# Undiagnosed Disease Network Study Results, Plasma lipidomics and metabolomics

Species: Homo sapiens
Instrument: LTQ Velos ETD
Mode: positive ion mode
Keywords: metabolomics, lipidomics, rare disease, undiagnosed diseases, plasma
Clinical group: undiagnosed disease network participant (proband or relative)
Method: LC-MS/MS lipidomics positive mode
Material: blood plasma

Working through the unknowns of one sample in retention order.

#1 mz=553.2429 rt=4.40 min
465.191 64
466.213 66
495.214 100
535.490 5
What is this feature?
Ranked ion formulas (unconfirmed): C32H33N4O5+, score 0.09.

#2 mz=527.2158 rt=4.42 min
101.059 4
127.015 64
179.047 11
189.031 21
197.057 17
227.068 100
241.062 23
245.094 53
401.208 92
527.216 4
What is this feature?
Likely formula C22H40O10P2 ([M+H]+, ion C22H41O10P2+). Confidence 0.81.
Annotated peaks: 101.059: C5H9O2+ | 127.015: C2H8O4P+ | 179.047: C6H12O4P+ | 189.031: C7H10O4P+ | 197.057: C6H14O5P+ | 227.068: C7H16O6P+ | 241.062: C11H14O4P+ | 245.094: C11H18O4P+ | 401.208: C20H34O6P+ | 527.216: C22H41O10P2+ (precursor)
Candidates for C22H40O10P2 [M+H]+, with the chance of each: 14% COP(=O)(OC)OCC(CO)(CO)COP(=O)(OC)Oc1ccc(C(C)(C)C)cc1C(C)(C)C (in silico) | 86% not listed

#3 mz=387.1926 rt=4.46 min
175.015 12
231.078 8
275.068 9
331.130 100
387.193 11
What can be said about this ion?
Mass differences fit C4H8 to 331.130. Ranked ion formulas (unconfirmed): C19H32O6P+, score 0.39.

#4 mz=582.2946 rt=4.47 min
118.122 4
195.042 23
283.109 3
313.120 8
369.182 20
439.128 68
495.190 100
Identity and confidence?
Not annotated.

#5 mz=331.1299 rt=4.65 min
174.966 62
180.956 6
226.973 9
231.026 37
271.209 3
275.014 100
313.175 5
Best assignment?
Tentative composition C18H15N6O+. Possibly formed in the source. Some main peaks are unassigned, so the spectrum may be mixed.

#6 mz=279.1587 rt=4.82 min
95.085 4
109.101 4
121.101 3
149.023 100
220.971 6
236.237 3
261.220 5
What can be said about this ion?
[M+H]+ of C16H22O4; a weak lead is Dibutyl phthalate, CCCCOC(=O)c1ccccc1C(=O)OCCCC or something close to it. Likely class: Benzene and substituted derivatives. Confidence 0.50.
Annotated peaks: 149.023: C8H5O3+
Candidates for C16H22O4 [M+H]+, with the chance of each: 50% Dibutyl phthalate, CCCCOC(=O)c1ccccc1C(=O)OCCCC | 7% Diisobutyl phthalate, CC(C)COC(=O)c1ccccc1C(=O)OCC(C)C | 5% MEHP, CCCCC(CC)COC(=O)c1ccccc1C(=O)O | 38% not listed

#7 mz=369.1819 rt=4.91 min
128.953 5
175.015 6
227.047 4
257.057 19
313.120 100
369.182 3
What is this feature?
Mass differences fit C4H8 to 313.120. Ranked ion formulas (unconfirmed): C19H30O5P+, score 0.70; C24H26NaO2+, score 0.10; C21H30KO3+, score 0.09. The first would be C19H29O5P as [M+H]+. Under C19H30O5P+: assigned ions: 313.120 C15H22O5P+, 257.057 C11H14O5P+, 175.015 C6H8O4P+.

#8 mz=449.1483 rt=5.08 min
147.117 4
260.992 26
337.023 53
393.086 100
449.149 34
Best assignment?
Mass differences fit C4H8 to 393.086. Ranked ion formulas (unconfirmed): C19H31O8P2+, score 0.27.

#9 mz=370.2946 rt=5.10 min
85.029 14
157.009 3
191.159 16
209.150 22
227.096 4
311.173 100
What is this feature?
Tentative composition C21H40NO4+. This scan alone may not settle the call. Some main peaks are unassigned, so the spectrum may be mixed.

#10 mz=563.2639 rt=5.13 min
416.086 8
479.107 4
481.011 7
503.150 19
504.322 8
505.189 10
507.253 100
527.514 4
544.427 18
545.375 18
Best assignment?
Tentative composition C34H35N4O4+.

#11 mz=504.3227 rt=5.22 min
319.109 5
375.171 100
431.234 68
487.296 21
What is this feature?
Tentative composition C29H47NO4P+. Confidence 0.59.
Annotated peaks: 319.109: C17H20O4P+ | 375.171: C21H28O4P+ | 431.234: C25H36O4P+ loss of C4H11N | 487.296: C29H44O4P+ loss of NH3
Candidates for C29H43O4P [M+NH4]+, with the chance of each: 47% CC(C)(C)c1cc2c(c(C(C)(C)C)c1)OP(=O)(O)Oc1c(cc(C(C)(C)C)cc1C(C)(C)C)C2 | 53% not listed

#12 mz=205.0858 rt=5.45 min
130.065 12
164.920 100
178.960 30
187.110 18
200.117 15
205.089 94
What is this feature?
Reads as inorganic or metal-containing ion. This scan alone may not settle the call. Confidence 0.78.

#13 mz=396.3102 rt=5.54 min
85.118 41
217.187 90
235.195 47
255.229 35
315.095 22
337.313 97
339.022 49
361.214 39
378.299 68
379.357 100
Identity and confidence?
Tentative composition C23H42NO4+. Some main peaks are unassigned, so the spectrum may be mixed.

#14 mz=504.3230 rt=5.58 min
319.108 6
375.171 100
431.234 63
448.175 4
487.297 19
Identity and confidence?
Tentative composition C29H47NO4P+. Confidence 0.59.
Annotated peaks: 319.108: C17H20O4P+ | 375.171: C21H28O4P+ | 431.234: C25H36O4P+ loss of C4H11N | 487.297: C29H44O4P+ loss of NH3
Candidates for C29H43O4P [M+NH4]+, with the chance of each: 47% CC(C)(C)c1cc2c(c(C(C)(C)C)c1)OP(=O)(O)Oc1c(cc(C(C)(C)C)cc1C(C)(C)C)C2 | 53% not listed

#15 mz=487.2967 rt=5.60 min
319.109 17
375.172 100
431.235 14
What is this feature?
Tentatively CC(C)(C)c1cc2c(c(C(C)(C)C)c1)OP(=O)(O)Oc1c(cc(C(C)(C)C)cc1C(C)(C)C)C2 (C29H43O4P, [M+H]+). Likely class: Organic phosphoric acids and derivatives. Confidence 0.54.
Annotated peaks: 319.109: C17H20O4P+ | 375.172: C21H28O4P+ | 431.235: C25H36O4P+ loss of C4H8
Candidates for C29H43O4P [M+H]+, with the chance of each: 54% CC(C)(C)c1cc2c(c(C(C)(C)C)c1)OP(=O)(O)Oc1c(cc(C(C)(C)C)cc1C(C)(C)C)C2 | 4% CC(C)(C)c1ccc2c(C(C)(C)C)c1Cc1c(C(C)(C)C)ccc(c1C(C)(C)C)OP(=O)(O)O2 | 4% COP1(=O)Oc2c(cc(C(C)(C)C)cc2C(C)(C)C)-c2cc(C(C)(C)C)cc(C(C)(C)C)c2O1 | 4% CC(C)(C)c1cc2c(c(C(C)(C)C)c1)Cc1c(cc(C(C)(C)C)cc1C(C)(C)C)OP(=O)(O)O2 | 34% not listed

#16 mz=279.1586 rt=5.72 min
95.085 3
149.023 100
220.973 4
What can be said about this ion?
Likely formula C16H22O4 ([M+H]+, ion C16H23O4+). Likely class: Benzene and substituted derivatives. Confidence 0.95.
Annotated peaks: 149.023: C8H5O3+
Candidates for C16H22O4 [M+H]+, with the chance of each: 30% Dibutyl phthalate, CCCCOC(=O)c1ccccc1C(=O)OCCCC | 11% Diisobutyl phthalate, CC(C)COC(=O)c1ccccc1C(=O)OCC(C)C | 8% MEHP, CCCCC(CC)COC(=O)c1ccccc1C(=O)O | 5% Octyl hydrogen phthalate, CCCCCCCCOC(=O)c1ccccc1C(=O)O | 46% not listed

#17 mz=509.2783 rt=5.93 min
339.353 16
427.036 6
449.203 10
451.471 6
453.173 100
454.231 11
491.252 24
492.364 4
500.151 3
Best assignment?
The ion is C29H43NaO4P+. Another ion of the same compound would help confirm this.

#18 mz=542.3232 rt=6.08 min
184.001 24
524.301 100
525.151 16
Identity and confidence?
Tentative composition C28H49NO7P+. Some main peaks are unassigned, so the spectrum may be mixed.

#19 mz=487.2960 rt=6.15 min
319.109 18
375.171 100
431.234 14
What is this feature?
Tentatively CC(C)(C)c1cc2c(c(C(C)(C)C)c1)OP(=O)(O)Oc1c(cc(C(C)(C)C)cc1C(C)(C)C)C2 (C29H43O4P, [M+H]+). Likely class: Organic phosphoric acids and derivatives. Confidence 0.54.
Annotated peaks: 319.109: C17H20O4P+ | 375.171: C21H28O4P+ | 431.234: C25H36O4P+ loss of C4H8
Candidates for C29H43O4P [M+H]+, with the chance of each: 54% CC(C)(C)c1cc2c(c(C(C)(C)C)c1)OP(=O)(O)Oc1c(cc(C(C)(C)C)cc1C(C)(C)C)C2 | 4% CC(C)(C)c1ccc2c(C(C)(C)C)c1Cc1c(C(C)(C)C)ccc(c1C(C)(C)C)OP(=O)(O)O2 | 4% COP1(=O)Oc2c(cc(C(C)(C)C)cc2C(C)(C)C)-c2cc(C(C)(C)C)cc(C(C)(C)C)c2O1 | 4% CC(C)(C)c1cc2c(c(C(C)(C)C)c1)Cc1c(cc(C(C)(C)C)cc1C(C)(C)C)OP(=O)(O)O2 | 34% not listed

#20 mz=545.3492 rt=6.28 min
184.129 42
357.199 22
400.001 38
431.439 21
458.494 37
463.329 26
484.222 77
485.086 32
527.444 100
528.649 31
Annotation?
Tentative composition C31H50N2O4P+. Another ion of the same compound would help confirm this. Some main peaks are unassigned, so the spectrum may be mixed.

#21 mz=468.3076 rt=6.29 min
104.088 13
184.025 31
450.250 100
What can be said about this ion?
The ion is C22H47NO7P+. This scan alone may not settle the call. Some main peaks are unassigned, so the spectrum may be mixed.

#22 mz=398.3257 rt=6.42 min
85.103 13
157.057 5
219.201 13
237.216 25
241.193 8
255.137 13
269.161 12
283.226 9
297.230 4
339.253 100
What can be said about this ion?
Tentative composition C23H44NO4+. Likely class: Fatty Acyls. Confidence 0.76.
Annotated peaks: 283.226: C17H31O3+ | 339.253: C20H35O4+ loss of C3H9N

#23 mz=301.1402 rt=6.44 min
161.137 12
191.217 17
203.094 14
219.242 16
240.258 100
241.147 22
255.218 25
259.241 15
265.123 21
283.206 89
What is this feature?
The ion is C16H22NaO4+. Another ion of the same compound would help confirm this. Some main peaks are unassigned, so the spectrum may be mixed.

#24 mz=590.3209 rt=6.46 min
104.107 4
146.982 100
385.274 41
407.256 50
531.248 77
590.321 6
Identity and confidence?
Likely the lipid LPC 22:6 (C30H50NO7P, [M+Na]+). Confidence 0.76.
Annotated peaks: 146.982: C2H5NaO4P+ | 385.274: C25H37O3+ | 531.248: C27H41NaO7P+ loss of C3H9N | 590.321: C30H50NNaO7P+ (precursor)

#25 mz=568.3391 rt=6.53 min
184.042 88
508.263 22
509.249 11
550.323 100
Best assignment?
The ion is C30H51NO7P+. This scan alone may not settle the call.

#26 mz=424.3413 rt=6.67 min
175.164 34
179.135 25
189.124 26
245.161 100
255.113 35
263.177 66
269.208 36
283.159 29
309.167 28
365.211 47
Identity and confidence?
Tentative composition C25H46NO4+. Some main peaks are unassigned, so the spectrum may be mixed.

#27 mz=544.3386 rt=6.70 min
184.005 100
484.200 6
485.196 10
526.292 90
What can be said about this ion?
Tentative composition C28H51NO7P+. This scan alone may not settle the call. Some main peaks are unassigned, so the spectrum may be mixed.

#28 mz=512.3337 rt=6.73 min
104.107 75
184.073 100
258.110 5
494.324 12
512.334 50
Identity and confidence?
Tentatively the lipid LPC 16:0;O (C24H50NO8P, [M+H]+). Confidence 0.99.
Annotated peaks: 104.107: C5H14NO+ | 184.073: C5H15NO4P+ | 258.110: C8H21NO6P+ | 494.324: C24H49NO7P+ loss of H2O | 512.334: C24H51NO8P+ (precursor)

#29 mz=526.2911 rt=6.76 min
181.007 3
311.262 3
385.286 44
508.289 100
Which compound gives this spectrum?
Tentative composition C30H36N7O2+. This scan alone may not settle the call. Some main peaks are unassigned, so the spectrum may be mixed.

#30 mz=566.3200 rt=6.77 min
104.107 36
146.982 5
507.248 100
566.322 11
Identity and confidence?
Likely the lipid LPC 20:4 (C28H50NO7P, [M+Na]+). Confidence 0.89.
Annotated peaks: 104.107: C5H14NO+ | 146.982: C2H5NaO4P+ | 507.248: C25H41NaO7P+ loss of C3H9N | 566.322: C28H50NNaO7P+ (precursor)
